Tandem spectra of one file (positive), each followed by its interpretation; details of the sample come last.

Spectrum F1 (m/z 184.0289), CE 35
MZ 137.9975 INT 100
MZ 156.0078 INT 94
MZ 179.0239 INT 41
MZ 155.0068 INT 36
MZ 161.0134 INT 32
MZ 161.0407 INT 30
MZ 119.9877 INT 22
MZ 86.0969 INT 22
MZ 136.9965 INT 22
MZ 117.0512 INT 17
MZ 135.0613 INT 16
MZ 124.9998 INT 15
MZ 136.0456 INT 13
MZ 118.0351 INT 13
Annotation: Reads as iron adduct ion (FeC6H12N2O+). Estimated probability 0.80. The spectrum may be mixed. Elutes at 823 s.

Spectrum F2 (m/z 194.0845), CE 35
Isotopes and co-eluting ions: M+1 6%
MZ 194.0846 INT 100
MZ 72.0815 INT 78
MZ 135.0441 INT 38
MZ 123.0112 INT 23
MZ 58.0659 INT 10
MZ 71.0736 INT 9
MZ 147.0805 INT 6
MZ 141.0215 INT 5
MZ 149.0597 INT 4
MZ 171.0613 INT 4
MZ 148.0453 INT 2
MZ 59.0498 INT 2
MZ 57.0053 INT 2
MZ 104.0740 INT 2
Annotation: Best ion formula, uncertain: C7H16NO3S+. Estimated probability 0.77. Elutes at 830 s.
Annotated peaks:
58.0659: C3H8N+ (C4H8O3S lost)
72.0815: C4H10N+ (C3H6O3S lost)
123.0112: C3H7O3S+ (C4H9N lost)
194.0846: C7H16NO3S+ precursor

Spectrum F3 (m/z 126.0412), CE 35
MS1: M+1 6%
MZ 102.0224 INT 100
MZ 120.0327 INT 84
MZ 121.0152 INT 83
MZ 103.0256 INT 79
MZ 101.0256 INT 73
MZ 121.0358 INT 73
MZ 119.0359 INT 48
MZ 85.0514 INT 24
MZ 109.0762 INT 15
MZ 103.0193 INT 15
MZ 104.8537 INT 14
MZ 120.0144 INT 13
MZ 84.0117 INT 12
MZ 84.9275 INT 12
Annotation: Unassigned. Elutes at 821 s.

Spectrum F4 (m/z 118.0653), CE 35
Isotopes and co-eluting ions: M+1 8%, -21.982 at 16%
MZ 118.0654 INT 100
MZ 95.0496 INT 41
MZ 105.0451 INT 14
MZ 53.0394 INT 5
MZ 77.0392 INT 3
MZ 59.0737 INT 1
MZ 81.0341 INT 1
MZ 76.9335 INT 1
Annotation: Best ion formula, uncertain: C8H8N+. Elutes at 824 s.

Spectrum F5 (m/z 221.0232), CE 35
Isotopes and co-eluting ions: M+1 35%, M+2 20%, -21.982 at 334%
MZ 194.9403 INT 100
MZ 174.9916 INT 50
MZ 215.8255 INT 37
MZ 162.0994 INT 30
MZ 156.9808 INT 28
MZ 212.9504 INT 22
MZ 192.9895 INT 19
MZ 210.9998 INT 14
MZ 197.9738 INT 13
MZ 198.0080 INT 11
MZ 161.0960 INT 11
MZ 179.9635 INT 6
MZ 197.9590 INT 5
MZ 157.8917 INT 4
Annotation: Likely inorganic or metal-containing ion. Estimated probability 0.80. Elutes at 822 s.

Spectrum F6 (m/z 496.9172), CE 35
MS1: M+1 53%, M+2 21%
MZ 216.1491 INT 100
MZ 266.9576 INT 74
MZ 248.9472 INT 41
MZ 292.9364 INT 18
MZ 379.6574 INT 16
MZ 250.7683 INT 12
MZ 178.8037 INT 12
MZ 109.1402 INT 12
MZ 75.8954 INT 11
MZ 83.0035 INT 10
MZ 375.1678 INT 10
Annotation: Likely inorganic or metal-containing ion. Estimated probability 0.80. Elutes at 827 s.

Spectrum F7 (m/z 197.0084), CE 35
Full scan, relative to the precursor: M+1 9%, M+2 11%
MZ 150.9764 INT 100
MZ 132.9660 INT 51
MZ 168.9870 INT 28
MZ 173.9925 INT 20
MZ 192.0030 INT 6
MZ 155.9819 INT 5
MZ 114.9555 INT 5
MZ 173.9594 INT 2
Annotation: Likely inorganic or metal-containing ion. Estimated probability 0.80. Elutes at 830 s.

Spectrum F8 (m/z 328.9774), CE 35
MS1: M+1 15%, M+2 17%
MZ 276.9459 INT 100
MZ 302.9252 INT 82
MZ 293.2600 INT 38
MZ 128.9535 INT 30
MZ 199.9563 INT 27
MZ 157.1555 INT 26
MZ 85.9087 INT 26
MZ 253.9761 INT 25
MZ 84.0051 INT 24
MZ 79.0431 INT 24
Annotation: Likely inorganic or metal-containing ion. Estimated probability 0.65. Elutes at 822 s.

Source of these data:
Instrument: Q Exactive
Dose: 90 nM
Latitude and longitude as deposited: 48.15 N, 123.01 W
Method: HILIC positive mode DDA
Setting: Puget Sound seawater, 8 m depth, summer
Time: 12 hours
Material: marine particulate matter on filter
Treatment: 13C7,15N-labelled homarine
Dataset: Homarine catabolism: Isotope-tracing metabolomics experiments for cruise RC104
